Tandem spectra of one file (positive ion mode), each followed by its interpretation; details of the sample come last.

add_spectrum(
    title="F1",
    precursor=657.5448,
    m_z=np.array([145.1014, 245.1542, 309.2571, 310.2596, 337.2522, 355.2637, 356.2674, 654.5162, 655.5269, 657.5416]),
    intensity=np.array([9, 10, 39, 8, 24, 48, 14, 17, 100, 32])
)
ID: C42H73O5+; most likely C42H72O5 as [M+H]+. No structure assigned. Eluted at 506 s.

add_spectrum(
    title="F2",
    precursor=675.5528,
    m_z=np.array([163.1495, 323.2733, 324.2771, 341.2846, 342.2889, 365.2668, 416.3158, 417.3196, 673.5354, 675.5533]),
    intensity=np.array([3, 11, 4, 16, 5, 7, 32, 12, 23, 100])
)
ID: Unknown. Eluted at 507 s.

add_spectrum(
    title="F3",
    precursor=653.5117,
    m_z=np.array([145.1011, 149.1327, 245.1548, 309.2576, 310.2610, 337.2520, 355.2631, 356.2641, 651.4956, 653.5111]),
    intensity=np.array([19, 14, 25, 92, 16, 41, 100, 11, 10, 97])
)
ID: C42H69O5+; most likely C42H68O5 as [M+H]+. No structure assigned. Class: Steroids and steroid derivatives. Eluted at 508 s.
Chance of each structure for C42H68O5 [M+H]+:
- CCCCCC=CCC=CCCCCCCCC(=O)OC1CCC2(C)C(CCC3C2CC(=O)C2(C)C(C(C)CCC(=O)O)CCC32)C1 (in silico): 0.21
- other: 0.79
Peak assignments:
- 145.1011 C11H13+
- 149.1327 C11H17+
- 309.2576 C23H33+
- 337.2520 C24H33O+
- 355.2631 C24H35O2+
- 653.5111 C42H69O5+ (precursor)

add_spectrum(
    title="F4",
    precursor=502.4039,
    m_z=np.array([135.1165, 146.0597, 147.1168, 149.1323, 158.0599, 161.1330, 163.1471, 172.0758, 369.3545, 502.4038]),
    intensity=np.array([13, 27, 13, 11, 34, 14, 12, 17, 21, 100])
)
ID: Ion formula probably C35H52NO+. Eluted at 512 s.
Chance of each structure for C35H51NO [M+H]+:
- CC(C)CCCC(C)C1CCC2C3CC=C4CC(C5C(=O)Nc6ccccc65)CCC4(C)C3CCC12C (in silico): 0.09
- CC(C)CCCC(C)C1CCC2C3CC=C4CC(c5c[nH]c6ccc(O)cc56)CCC4(C)C3CCC12C (in silico): 0.03
- other: 0.88
Peak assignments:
- 135.1165 C10H15+
- 146.0597 C9H8NO+
- 147.1168 C11H15+
- 149.1323 C11H17+
- 158.0599 C10H8NO+
- 161.1330 C12H17+
- 163.1471 C12H19+
- 172.0758 C11H10NO+
- 502.4038 C35H52NO+ (precursor)

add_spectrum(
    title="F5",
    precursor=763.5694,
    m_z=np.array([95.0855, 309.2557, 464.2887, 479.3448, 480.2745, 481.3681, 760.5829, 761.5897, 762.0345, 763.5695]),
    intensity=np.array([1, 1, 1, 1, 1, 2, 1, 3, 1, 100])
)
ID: Small ions: 95.0855 C7H11+. Eluted at 524 s.

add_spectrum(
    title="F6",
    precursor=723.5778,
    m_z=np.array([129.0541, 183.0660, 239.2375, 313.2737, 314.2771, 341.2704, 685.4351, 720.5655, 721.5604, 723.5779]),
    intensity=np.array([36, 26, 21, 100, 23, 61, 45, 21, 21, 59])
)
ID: Small ions: 129.0541 C6H9O3+. Eluted at 526 s.

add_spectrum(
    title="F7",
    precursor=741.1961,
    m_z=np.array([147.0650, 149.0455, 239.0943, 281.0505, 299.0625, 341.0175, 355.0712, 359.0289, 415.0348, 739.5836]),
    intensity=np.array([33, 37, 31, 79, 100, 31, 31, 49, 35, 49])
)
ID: Small ions: 149.0455 C6H5N4O+, 147.0650 C6H11O4+. Eluted at 527 s.

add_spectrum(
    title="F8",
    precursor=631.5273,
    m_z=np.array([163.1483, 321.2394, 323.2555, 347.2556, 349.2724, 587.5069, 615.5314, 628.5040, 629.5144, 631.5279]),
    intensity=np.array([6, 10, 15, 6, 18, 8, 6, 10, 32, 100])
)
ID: Small ions: 163.1483 C12H19+. Eluted at 530 s.

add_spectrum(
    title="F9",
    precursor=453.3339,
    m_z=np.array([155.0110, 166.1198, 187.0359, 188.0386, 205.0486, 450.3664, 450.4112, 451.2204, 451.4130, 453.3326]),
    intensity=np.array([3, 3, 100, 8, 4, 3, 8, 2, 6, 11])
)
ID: Ion formula probably C28H46NaO3+. This ion alone may not settle the call. Eluted at 530 s.
Peak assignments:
- 187.0359 C9H8NaO3+
- 453.3326 C28H46NaO3+ (precursor)

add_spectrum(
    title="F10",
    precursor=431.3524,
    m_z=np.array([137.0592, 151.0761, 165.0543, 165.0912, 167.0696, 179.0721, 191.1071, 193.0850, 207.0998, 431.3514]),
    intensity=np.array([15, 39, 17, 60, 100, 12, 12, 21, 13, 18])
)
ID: C28H47O3+; most likely C28H46O3 as [M+H]+. No structure assigned. Eluted at 536 s.
Chance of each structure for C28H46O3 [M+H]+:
- CC1=C(C)C2=C(CCC(C)(CCCC(C)CCCC(C)CCCC(C)C)O2)C(=O)C1=O: 0.11
- CC(=CCC1=C(O)C(C)=C(C)C(=O)C1=O)CCCC(C)CCCC(C)CCCC(C)C: 0.06
- Cc1c(O)cc2c(c1C)OC(C)(CCCC(C)CCCC(C)CCCC(C)C)CC2=O: 0.05
- Cc1c(O)cc2c(c1C=O)OC(C)(CCCC(C)CCCC(C)CCCC(C)C)CC2: 0.03
- other: 0.75
Peak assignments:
- 137.0592 C8H9O2+
- 151.0761 C9H11O2+
- 165.0543 C9H9O3+
- 165.0912 C10H13O2+
- 167.0696 C9H11O3+
- 191.1071 C12H15O2+
- 193.0850 C11H13O3+
- 431.3514 C28H47O3+ (precursor)

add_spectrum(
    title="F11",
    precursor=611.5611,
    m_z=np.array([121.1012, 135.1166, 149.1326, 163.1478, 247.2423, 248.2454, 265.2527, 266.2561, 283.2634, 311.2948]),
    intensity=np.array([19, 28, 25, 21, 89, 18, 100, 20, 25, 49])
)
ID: Ion formula probably C38H75O5+. Eluted at 537 s.
Peak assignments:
- 121.1012 C9H13+
- 135.1166 C10H15+
- 149.1326 C11H17+
- 163.1478 C12H19+
- 247.2423 C18H31+
- 265.2527 C18H33O+
- 283.2634 C18H35O2+
- 311.2948 C20H39O2+

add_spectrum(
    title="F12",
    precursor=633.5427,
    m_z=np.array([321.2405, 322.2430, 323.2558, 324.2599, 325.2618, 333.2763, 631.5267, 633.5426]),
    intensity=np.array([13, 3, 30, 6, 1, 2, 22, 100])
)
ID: Candidate ion formulas, none certain: C38H74NaO5+, score 0.12. Eluted at 538 s.

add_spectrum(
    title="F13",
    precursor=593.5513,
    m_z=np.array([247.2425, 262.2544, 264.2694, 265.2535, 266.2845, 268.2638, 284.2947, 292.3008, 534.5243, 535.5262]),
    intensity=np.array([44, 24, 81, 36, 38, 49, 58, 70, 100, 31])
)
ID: Ion formula C38H73O4+; adduct and structure open. This scan alone may not settle the call. Some main peaks are unassigned, so the spectrum may be mixed. Eluted at 539 s.

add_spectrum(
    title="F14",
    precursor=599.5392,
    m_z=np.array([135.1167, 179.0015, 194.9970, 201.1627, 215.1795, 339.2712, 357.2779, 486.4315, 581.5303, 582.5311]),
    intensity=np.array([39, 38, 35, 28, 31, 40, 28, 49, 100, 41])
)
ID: Ion formula probably C40H71O3+. Eluted at 546 s.
Chance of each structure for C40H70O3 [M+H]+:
- CCCCCCCCCCCCCCCCOC(=O)CCC(C)C1CCC2C3CC=C4CC(O)CCC4(C)C3CCC12C: 0.45
- other: 0.55
Peak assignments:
- 135.1167 C10H15+
- 215.1795 C16H23+
- 357.2779 C24H37O2+
- 581.5303 C40H69O2+ (loss of H2O)

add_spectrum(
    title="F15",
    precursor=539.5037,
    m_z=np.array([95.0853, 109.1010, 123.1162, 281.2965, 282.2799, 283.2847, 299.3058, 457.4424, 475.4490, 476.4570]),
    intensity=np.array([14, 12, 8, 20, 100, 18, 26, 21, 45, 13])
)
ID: Ion formula C34H67O4+; adduct and structure open. This scan alone may not settle the call. Some main peaks are unassigned, so the spectrum may be mixed. Eluted at 552 s.

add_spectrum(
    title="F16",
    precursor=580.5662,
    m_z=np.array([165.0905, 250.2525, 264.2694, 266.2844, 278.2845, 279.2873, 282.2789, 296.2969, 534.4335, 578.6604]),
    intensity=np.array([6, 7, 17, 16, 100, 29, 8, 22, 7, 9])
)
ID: A weak lead: Cer 37:1;O2, C37H73NO3, [M+H]+. Eluted at 557 s.
Peak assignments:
- 165.0905 C10H13O2+
- 250.2525 C17H32N+
- 264.2694 C18H34N+
- 266.2844 C18H36N+
- 278.2845 C19H36N+
- 282.2789 C18H36NO+

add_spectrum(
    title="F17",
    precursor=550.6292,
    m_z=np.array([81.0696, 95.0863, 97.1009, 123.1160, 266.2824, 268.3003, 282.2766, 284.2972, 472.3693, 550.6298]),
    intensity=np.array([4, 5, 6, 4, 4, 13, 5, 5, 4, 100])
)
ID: Ion formula probably C38H80N+. Eluted at 558 s.

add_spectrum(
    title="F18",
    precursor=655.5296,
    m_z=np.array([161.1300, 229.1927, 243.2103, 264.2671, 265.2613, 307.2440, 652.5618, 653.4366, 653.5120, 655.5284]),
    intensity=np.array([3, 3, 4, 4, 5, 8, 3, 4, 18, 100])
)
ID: Ion formula C42H71O5+; adduct and structure open. This scan alone may not settle the call. Eluted at 558 s.

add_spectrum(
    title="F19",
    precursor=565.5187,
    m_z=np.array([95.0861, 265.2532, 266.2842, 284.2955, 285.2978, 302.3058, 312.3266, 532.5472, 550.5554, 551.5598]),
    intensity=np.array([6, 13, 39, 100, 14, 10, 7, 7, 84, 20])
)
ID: Ion formula C36H69O4+; adduct and structure open. This scan alone may not settle the call. Some main peaks are unassigned, so the spectrum may be mixed. Eluted at 560 s.

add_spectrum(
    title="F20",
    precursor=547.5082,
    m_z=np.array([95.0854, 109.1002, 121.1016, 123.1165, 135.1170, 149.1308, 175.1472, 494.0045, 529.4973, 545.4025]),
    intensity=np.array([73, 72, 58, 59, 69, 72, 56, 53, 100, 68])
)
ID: Ion formula probably C36H67O3+. Eluted at 566 s.
Peak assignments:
- 95.0854 C7H11+
- 109.1002 C8H13+
- 121.1016 C9H13+
- 123.1165 C9H15+
- 135.1170 C10H15+
- 175.1472 C13H19+
- 529.4973 C36H65O2+ (loss of H2O)

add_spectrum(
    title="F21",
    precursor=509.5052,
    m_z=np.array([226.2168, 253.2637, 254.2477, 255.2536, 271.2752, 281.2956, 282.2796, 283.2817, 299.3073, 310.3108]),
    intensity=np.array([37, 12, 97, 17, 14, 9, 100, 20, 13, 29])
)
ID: [M+H]+ of C32H64N2O2; a weak lead is N-[2-(tetradecanoylamino)ethyl]hexadecanamide, CCCCCCCCCCCCCCCC(=O)NCCNC(=O)CCCCCCCCCCCCC or something close to it. Class: Fatty Acyls. Eluted at 569 s.
Chance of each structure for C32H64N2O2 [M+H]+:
- N-[2-(tetradecanoylamino)ethyl]hexadecanamide, CCCCCCCCCCCCCCCC(=O)NCCNC(=O)CCCCCCCCCCCCC: 0.50
- other: 0.50
Peak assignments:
- 226.2168 C14H28NO+
- 253.2637 C16H33N2+
- 254.2477 C16H32NO+
- 271.2752 C16H35N2O+
- 281.2956 C18H37N2+
- 282.2796 C18H36NO+
- 310.3108 C20H40NO+

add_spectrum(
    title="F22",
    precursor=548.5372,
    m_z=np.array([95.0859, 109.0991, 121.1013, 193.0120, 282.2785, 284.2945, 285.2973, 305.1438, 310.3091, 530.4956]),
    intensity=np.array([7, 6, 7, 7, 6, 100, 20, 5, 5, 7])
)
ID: Small ions: 121.1013 C9H13+, 95.0859 C7H11+. Eluted at 576 s.

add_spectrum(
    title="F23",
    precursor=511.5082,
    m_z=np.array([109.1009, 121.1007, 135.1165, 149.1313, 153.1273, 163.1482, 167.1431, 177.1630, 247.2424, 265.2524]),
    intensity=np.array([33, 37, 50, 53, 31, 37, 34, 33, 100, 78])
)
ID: Ion formula probably C33H67O3+. This ion alone may not settle the call. Eluted at 580 s.
Peak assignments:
- 109.1009 C8H13+
- 121.1007 C9H13+
- 135.1165 C10H15+
- 153.1273 C10H17O+
- 163.1482 C12H19+
- 167.1431 C11H19O+
- 177.1630 C13H21+
- 247.2424 C18H31+
- 265.2524 C18H33O+

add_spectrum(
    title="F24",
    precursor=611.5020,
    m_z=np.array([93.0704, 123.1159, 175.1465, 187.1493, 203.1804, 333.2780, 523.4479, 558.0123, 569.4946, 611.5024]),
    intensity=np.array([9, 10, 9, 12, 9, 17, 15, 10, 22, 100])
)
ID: Not annotated. Eluted at 588 s.

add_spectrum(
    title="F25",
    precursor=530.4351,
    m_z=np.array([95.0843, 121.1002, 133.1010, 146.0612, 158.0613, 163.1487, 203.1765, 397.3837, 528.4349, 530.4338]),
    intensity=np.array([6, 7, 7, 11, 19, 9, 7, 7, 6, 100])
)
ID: Small ions: 133.1010 C10H13+. Eluted at 588 s.

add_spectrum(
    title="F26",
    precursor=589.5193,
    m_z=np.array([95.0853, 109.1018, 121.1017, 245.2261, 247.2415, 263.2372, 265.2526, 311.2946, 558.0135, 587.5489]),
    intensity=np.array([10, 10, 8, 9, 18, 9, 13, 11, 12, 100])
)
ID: Small ions: 95.0853 C7H11+. Eluted at 589 s.

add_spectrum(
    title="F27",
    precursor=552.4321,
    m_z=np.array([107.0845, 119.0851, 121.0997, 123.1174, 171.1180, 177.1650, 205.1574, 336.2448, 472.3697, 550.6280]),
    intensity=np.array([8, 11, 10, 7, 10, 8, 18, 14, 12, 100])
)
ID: Small ions: 119.0851 C9H11+. Eluted at 590 s.

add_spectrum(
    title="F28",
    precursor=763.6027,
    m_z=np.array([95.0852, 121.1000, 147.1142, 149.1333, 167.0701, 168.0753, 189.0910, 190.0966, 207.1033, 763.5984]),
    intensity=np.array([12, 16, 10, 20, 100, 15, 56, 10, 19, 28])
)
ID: Small ions: 95.0852 C7H11+. Eluted at 590 s.

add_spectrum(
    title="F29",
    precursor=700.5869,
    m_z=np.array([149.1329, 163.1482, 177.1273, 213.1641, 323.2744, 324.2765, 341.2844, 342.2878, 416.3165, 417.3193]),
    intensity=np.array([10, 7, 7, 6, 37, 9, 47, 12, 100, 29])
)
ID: [M+H]+ of C44H77NO5; a weak lead is CCCCCCCCCCCCCCCCCC(=O)OC1CCC2(C)C(CCC3C2CCC2(C)C(C(C)CCC(=O)NCC(=O)O)CCC32)C1 or something close to it. Class: Steroids and steroid derivatives. Eluted at 591 s.
Chance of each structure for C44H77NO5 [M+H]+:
- CCCCCCCCCCCCCCCCCC(=O)OC1CCC2(C)C(CCC3C2CCC2(C)C(C(C)CCC(=O)NCC(=O)O)CCC32)C1: 0.57
- CCCCCCCCCCCCCCCCCC(=O)OC1CC2C(CCC3CCCCC32C)C2CCC(C(C)CCC(=O)NCC(=O)O)C12C (in silico): 0.03
- other: 0.40
Peak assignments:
- 149.1329 C11H17+
- 163.1482 C12H19+
- 177.1273 C12H17O+
- 213.1641 C16H21+
- 341.2844 C24H37O+
- 416.3165 C26H42NO3+

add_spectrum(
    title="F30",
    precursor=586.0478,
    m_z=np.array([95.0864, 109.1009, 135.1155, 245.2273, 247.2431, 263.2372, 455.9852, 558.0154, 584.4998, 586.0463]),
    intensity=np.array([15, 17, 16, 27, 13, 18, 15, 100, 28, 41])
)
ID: Neutral losses: C2H4 to 558.0154. Small ions: 109.1009 C8H13+. Eluted at 592 s.
